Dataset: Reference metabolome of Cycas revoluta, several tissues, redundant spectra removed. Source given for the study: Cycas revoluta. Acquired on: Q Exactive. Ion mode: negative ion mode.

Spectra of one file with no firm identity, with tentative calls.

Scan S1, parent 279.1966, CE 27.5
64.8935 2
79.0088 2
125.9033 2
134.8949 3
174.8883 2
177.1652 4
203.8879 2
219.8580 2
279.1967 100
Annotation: The ion is C17H27O3-.

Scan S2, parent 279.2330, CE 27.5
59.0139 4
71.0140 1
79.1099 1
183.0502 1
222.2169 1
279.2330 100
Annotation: Tentatively the lipid FA 18:2 (C18H32O2, [M-H]-). (p = 0.65).
Annotated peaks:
- 59.0139 C2H3O2-
- 71.0140 C3H3O2-
- 279.2330 C18H31O2- (precursor)

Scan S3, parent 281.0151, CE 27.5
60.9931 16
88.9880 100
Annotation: C8H9O11-; most likely C8H10O11 as [M-H]-. No structure assigned. (p = 0.82).
Annotated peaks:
- 60.9931 CHO3-
- 88.9880 C2HO4-

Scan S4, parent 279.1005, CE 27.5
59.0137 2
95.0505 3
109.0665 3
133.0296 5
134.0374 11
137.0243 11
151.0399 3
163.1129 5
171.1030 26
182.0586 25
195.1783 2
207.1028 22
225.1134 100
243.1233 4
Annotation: Tentatively 4-Oxododecanedioic acid, O=C(O)CCCCCCCC(=O)CCC(=O)O (C12H20O5, [M+Cl]-). (p = 0.54).
Chance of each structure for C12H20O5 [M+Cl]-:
- 4-Oxododecanedioic acid, O=C(O)CCCCCCCC(=O)CCC(=O)O (0.54)
- other (0.46)
Annotated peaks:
- 133.0296 C8H5O2-
- 134.0374 C8H6O2-•
- 137.0243 C7H5O3-
- 163.1129 C11H15O-
- 171.1030 C9H15O3-
- 207.1028 C12H15O3- loss of H5ClO2
- 225.1134 C12H17O4- loss of H3ClO

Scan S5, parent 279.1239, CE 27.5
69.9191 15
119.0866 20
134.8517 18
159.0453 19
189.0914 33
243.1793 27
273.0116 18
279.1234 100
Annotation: The ion is C15H19O5-.

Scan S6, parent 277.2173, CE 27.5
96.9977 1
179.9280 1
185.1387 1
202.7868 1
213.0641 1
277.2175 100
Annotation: The ion is C18H29O2-.

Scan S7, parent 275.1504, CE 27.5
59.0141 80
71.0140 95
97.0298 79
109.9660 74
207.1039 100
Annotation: The ion is C13H23O6-. (p = 0.96).
Annotated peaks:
- 59.0141 C2H3O2-
- 71.0140 C3H3O2-
- 97.0298 C5H5O2-

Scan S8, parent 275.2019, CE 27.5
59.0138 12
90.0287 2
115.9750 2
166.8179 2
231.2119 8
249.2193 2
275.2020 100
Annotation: Tentatively the lipid FA 18:4 (C18H28O2, [M-H]-). (p = 0.52).
Annotated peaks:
- 59.0138 C2H3O2-
- 231.2119 C17H27- loss of CO2
- 275.2020 C18H27O2- (precursor)

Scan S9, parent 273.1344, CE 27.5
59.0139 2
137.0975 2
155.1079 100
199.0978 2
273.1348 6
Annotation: Tentatively the lipid MG 10:2;O2 (C13H22O6, [M-H]-). (p = 0.58).
Annotated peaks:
- 155.1079 C9H15O2-
- 273.1348 C13H21O6- (precursor)

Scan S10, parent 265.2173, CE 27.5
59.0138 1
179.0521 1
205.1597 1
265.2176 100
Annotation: C17H29O2-; most likely C17H30O2 as [M-H]-. No structure assigned. (p = 0.72).
Annotated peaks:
- 59.0138 C2H3O2-
- 205.1597 C14H21O- loss of C3H8O
- 265.2176 C17H29O2- (precursor)

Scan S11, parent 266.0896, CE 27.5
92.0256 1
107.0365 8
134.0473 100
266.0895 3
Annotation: Likely Adenosine, Nc1ncnc2c1ncn2C1OC(CO)C(O)C1O (C10H13N5O4, [M-H]-). (p = 0.78).
Chance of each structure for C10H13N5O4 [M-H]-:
- Adenosine, Nc1ncnc2c1ncn2C1OC(CO)C(O)C1O (0.78)
- other (0.22)
Annotated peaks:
- 107.0365 C4H3N4-
- 134.0473 C5H4N5- deprotonated adenine
- 266.0895 C10H12N5O4- (precursor)

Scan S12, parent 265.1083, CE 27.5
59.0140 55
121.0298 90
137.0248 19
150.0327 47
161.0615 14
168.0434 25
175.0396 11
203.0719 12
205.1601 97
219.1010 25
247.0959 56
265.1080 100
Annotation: Tentative composition C14H17O5-. (p = 0.90).
Annotated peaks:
- 59.0140 C2H3O2-
- 121.0298 C7H5O2-
- 137.0248 C7H5O3-
- 150.0327 C8H6O3-•
- 161.0615 C10H9O2-
- 168.0434 C8H8O4-•
- 175.0396 C10H7O3- loss of C4H10O2
- 203.0719 C12H11O3- loss of C2H6O2
- 265.1080 C14H17O5- (precursor)

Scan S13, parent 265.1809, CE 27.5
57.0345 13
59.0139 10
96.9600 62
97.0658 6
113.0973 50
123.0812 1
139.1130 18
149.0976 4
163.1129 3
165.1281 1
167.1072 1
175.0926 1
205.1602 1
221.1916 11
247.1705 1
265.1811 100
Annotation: The ion is C16H25O3-. Likely class: Fatty Acyls. (p = 1.00).
Annotated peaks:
- 57.0345 C3H5O-
- 59.0139 C2H3O2-
- 97.0658 C6H9O-
- 113.0973 C7H13O-
- 139.1130 C9H15O-
- 149.0976 C10H13O-
- 163.1129 C11H15O-
- 221.1916 C15H25O- loss of CO2
- 265.1811 C16H25O3- (precursor)

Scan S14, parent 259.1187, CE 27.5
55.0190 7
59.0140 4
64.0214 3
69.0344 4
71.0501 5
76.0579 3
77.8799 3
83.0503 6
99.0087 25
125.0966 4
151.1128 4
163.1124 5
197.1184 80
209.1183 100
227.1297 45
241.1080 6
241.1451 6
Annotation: The ion is C12H19O6-.

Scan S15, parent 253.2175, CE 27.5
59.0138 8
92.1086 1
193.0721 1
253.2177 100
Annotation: C16H29O2-; most likely C16H30O2 as [M-H]-. No structure assigned. (p = 0.85).
Chance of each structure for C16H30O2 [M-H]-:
- 11Z-Tetradecenyl acetate, CCC=CCCCCCCCCCCOC(C)=O (0.30)
- 12-methyltridec-11-enyl acetate, CC(=O)OCCCCCCCCCCC=C(C)C (0.04)
- other (0.66)
Annotated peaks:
- 59.0138 C2H3O2-
- 253.2177 C16H29O2- (precursor)
